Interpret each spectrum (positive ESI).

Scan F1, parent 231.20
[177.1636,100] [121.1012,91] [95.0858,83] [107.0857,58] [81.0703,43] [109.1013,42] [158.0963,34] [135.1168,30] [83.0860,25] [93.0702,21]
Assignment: No confident formula. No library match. Observed at 1.7 min.

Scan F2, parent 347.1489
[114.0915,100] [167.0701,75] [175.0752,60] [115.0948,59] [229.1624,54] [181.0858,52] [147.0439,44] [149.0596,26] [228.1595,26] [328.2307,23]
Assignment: Low-mass fragments fit 114.0915 C6H12NO+. No confident formula. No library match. Observed at 1.7 min.

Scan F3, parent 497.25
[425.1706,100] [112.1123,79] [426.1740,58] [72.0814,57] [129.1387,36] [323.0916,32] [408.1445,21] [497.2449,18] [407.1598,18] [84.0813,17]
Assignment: Low-mass fragments fit 129.1387 C7H17N2+, 112.1123 C7H14N+, 84.0813 C5H10N+, 72.0814 C4H10N+. No confident formula. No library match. Observed at 1.7 min.

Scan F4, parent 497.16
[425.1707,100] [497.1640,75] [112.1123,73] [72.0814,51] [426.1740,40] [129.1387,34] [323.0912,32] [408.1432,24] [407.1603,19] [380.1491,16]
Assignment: Low-mass fragments fit 129.1387 C7H17N2+, 112.1123 C7H14N+, 72.0814 C4H10N+. No confident formula. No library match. Observed at 1.7 min.

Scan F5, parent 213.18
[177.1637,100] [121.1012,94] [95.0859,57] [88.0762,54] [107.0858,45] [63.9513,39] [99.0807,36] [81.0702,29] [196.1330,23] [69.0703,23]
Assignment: No confident formula. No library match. Observed at 1.8 min.

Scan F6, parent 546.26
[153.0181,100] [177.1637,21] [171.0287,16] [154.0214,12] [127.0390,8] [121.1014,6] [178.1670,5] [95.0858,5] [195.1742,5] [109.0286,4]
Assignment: Best ion formula, uncertain: C26H41O12+. What was isolated is the M+1 isotope of that ion. Confidence 0.68. Observed at 2.0 min.

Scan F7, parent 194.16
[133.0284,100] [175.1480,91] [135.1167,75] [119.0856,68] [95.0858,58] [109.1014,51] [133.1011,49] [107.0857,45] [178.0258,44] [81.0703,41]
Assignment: No confident formula. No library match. Observed at 2.0 min.

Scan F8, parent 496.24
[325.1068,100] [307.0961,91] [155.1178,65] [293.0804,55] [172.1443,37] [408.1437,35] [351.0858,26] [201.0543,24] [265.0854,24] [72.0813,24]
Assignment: Low-mass fragments fit 172.1443 C8H18N3O+, 155.1178 C8H15N2O+, 72.0813 C4H10N+. No confident formula. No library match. Observed at 2.1 min.

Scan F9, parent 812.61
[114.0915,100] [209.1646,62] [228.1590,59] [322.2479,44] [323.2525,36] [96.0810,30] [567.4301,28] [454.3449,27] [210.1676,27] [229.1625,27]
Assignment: Low-mass fragments fit 114.0915 C6H12NO+, 96.0810 C6H10N+. No confident formula. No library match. Observed at 2.2 min.

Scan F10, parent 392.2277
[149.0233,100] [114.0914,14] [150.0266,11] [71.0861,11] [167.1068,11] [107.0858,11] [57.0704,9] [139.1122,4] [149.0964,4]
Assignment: Low-mass fragments fit 114.0914 C6H12NO+, 107.0858 C8H11+, 71.0861 C5H11+, 57.0704 C4H9+. No confident formula. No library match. Observed at 2.2 min.

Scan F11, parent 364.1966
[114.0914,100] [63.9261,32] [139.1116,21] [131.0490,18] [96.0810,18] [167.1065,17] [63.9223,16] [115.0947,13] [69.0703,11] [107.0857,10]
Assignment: Low-mass fragments fit 139.1116 C9H15O+, 114.0914 C6H12NO+, 107.0857 C8H11+, 96.0810 C6H10N+, 69.0703 C5H9+. No confident formula. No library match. Observed at 2.2 min.

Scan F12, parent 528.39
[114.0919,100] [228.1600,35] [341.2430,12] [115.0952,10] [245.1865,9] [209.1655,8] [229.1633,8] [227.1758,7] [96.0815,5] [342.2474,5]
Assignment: Low-mass fragments fit 114.0919 C6H12NO+, 96.0815 C6H10N+. No confident formula. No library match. Observed at 2.3 min.

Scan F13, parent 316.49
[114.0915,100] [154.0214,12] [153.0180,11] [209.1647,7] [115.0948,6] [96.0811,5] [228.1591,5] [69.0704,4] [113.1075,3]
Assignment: Low-mass fragments fit 114.0915 C6H12NO+, 96.0811 C6H10N+. No confident formula. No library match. Observed at 2.5 min.

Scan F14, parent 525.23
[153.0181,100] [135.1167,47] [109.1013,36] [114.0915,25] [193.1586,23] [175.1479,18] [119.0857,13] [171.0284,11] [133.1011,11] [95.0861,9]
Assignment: Low-mass fragments fit 119.0857 C9H11+, 114.0915 C6H12NO+, 109.1013 C8H13+, 95.0861 C7H11+. No confident formula. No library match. Observed at 2.5 min.

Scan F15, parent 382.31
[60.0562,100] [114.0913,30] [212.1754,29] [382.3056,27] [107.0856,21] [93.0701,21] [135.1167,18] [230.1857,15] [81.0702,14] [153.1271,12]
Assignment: Low-mass fragments fit 114.0913 C6H12NO+, 107.0856 C8H11+, 93.0701 C7H9+, 81.0702 C6H9+. No confident formula. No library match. Observed at 2.6 min.

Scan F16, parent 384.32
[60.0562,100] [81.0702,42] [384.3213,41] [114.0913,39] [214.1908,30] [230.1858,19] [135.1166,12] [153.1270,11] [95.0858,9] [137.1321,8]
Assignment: Low-mass fragments fit 137.1321 C10H17+, 114.0913 C6H12NO+, 95.0858 C7H11+, 81.0702 C6H9+. No confident formula. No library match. Observed at 2.6 min.

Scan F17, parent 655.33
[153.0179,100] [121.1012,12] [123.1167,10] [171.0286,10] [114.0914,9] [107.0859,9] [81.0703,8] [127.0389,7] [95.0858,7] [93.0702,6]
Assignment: Low-mass fragments fit 127.0389 C6H7O3+, 123.1167 C9H15+, 114.0914 C6H12NO+, 107.0859 C8H11+, 95.0858 C7H11+, 93.0702 C7H9+, 81.0703 C6H9+. No confident formula. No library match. Observed at 2.8 min.

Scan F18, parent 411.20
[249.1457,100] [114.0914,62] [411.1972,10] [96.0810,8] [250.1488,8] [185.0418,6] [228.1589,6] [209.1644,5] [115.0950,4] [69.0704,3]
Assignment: Low-mass fragments fit 114.0914 C6H12NO+, 96.0810 C6H10N+. No confident formula. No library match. Observed at 2.8 min.

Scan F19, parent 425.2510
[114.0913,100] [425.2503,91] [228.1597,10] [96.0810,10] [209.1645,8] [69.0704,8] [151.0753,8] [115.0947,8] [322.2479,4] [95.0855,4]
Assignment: Low-mass fragments fit 114.0913 C6H12NO+, 96.0810 C6H10N+, 69.0704 C5H9+. No confident formula. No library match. Observed at 2.8 min.

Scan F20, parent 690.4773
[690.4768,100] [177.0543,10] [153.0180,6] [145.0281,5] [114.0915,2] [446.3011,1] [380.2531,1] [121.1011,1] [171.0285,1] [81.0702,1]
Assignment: Low-mass fragments fit 114.0915 C6H12NO+, 81.0702 C6H9+. No confident formula. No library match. Observed at 2.9 min.

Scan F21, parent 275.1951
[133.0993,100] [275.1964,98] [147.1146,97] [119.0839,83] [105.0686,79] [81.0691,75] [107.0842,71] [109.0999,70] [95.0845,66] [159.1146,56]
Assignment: No confident formula. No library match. Observed at 2.9 min.

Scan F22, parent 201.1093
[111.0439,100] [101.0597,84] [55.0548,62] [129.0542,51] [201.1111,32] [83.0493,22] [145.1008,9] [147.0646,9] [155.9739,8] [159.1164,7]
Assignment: The ion at 101.0597 would be the monomer if this is a proton-bound dimer. No confident formula. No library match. Observed at 2.9 min.

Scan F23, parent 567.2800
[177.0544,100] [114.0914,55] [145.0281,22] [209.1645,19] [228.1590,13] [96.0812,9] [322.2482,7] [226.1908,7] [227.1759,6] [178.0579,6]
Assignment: Low-mass fragments fit 114.0914 C6H12NO+, 96.0812 C6H10N+. No confident formula. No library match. Observed at 3.0 min.

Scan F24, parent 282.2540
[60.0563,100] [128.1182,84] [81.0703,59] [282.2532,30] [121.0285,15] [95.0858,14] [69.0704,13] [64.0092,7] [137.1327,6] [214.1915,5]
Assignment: Low-mass fragments fit 137.1327 C10H17+, 128.1182 C6H14N3+, 95.0858 C7H11+, 81.0703 C6H9+, 69.0704 C5H9+. No confident formula. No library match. Observed at 3.0 min.

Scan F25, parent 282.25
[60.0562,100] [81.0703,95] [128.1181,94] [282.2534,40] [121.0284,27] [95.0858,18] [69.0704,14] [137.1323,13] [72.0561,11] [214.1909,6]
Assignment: Low-mass fragments fit 81.0703 C6H9+, 72.0561 C2H6N3+, 69.0704 C5H9+. No confident formula. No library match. Observed at 3.1 min.

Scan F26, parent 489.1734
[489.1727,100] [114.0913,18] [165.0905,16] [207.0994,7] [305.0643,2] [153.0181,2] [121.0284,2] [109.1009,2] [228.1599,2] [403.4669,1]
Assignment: Low-mass fragments fit 114.0913 C6H12NO+, 109.1009 C8H13+. No confident formula. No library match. Observed at 3.1 min.

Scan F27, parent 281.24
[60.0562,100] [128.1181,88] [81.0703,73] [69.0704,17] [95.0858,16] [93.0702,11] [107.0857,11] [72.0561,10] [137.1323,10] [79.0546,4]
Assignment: Low-mass fragments fit 81.0703 C6H9+, 72.0561 C2H6N3+, 69.0704 C5H9+. No confident formula. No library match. Observed at 3.1 min.

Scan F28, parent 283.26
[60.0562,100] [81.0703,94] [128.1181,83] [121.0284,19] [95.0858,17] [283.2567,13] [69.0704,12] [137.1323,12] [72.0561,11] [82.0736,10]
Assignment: Low-mass fragments fit 128.1181 C6H14N3+, 81.0703 C6H9+, 72.0561 C2H6N3+, 69.0704 C5H9+. No confident formula. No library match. Observed at 3.1 min.

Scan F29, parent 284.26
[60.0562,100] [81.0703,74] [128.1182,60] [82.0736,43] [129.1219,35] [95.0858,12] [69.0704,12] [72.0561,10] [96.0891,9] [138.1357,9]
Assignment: Low-mass fragments fit 95.0858 C7H11+, 81.0703 C6H9+, 72.0561 C2H6N3+, 69.0704 C5H9+. No confident formula. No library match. Observed at 3.1 min.

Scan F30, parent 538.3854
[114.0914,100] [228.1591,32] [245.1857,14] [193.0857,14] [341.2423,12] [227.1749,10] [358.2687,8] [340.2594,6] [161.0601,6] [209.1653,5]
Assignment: Low-mass fragments fit 114.0914 C6H12NO+. No confident formula. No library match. Observed at 3.1 min.

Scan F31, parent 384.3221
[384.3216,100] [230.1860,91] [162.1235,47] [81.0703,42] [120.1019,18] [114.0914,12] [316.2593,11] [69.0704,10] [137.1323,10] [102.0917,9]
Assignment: Low-mass fragments fit 162.1235 C6H16N3O2+, 137.1323 C10H17+, 120.1019 C5H14NO2+, 114.0914 C6H12NO+, 102.0917 C5H12NO+, 81.0703 C6H9+, 69.0704 C5H9+. No confident formula. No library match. Observed at 3.1 min.

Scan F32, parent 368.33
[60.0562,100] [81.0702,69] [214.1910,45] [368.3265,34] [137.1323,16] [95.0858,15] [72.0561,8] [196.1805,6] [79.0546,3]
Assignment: Low-mass fragments fit 137.1323 C10H17+, 95.0858 C7H11+, 81.0702 C6H9+, 72.0561 C2H6N3+. No confident formula. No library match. Observed at 3.2 min.

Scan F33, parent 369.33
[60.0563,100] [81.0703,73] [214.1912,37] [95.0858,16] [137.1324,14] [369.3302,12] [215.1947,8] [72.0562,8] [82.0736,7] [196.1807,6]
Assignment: Low-mass fragments fit 137.1324 C10H17+, 95.0858 C7H11+, 81.0703 C6H9+, 72.0562 C2H6N3+. No confident formula. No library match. Observed at 3.2 min.

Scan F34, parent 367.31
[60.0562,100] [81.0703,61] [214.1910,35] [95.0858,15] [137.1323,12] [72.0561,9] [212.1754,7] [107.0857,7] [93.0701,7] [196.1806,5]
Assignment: Low-mass fragments fit 137.1323 C10H17+, 107.0857 C8H11+, 95.0858 C7H11+, 93.0701 C7H9+, 81.0703 C6H9+, 72.0561 C2H6N3+. No confident formula. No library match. Observed at 3.2 min.

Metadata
Organism: Euphorbiaceae
MS platform: Q-Exactive Plus
Preparation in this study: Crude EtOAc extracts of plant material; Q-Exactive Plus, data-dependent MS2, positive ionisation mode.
Material: plant crude extract
Method: Q-Exactive Plus, ddMS2, positive mode
Setting: New Caledonia
Extract: ethyl acetate
Project: New Caledonian Euphorbiaceae part1
Keywords: euphorbiaceae, new-caledonia
MassIVE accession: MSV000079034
